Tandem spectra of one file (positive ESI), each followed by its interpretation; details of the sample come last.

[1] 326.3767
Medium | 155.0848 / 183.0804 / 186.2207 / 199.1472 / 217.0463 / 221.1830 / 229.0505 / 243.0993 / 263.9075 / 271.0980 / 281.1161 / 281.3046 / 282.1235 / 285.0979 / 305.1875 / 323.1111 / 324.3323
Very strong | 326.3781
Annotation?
Best ion formula, uncertain: C22H48N+. A better scan would help confirm this. Eluted at 512 s.

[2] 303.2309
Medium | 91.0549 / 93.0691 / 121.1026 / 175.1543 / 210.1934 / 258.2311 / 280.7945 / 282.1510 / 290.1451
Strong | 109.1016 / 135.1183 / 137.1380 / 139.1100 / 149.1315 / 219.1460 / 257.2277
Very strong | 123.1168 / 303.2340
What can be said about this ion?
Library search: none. No confident formula. Small ions: 123.1168 C9H15+, 109.1016 C8H13+. Eluted at 536 s.

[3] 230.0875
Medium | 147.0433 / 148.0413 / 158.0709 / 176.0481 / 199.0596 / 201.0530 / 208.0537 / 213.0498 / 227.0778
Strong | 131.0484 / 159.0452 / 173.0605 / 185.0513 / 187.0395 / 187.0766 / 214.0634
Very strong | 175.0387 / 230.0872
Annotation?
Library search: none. No confident formula. Eluted at 541 s.

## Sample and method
Source: Citrus sinensis
Mass spectrometer: maXis 4G
Preparation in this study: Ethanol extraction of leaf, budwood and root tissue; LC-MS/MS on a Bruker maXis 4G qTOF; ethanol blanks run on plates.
Strain: Parson Brown scion
Disease rating: 1
Genotype: rootstock Sour Orange
Extract: ethanol
Setting: orchard grove
Health: Non-Survivor
Material: Budwood
Dataset: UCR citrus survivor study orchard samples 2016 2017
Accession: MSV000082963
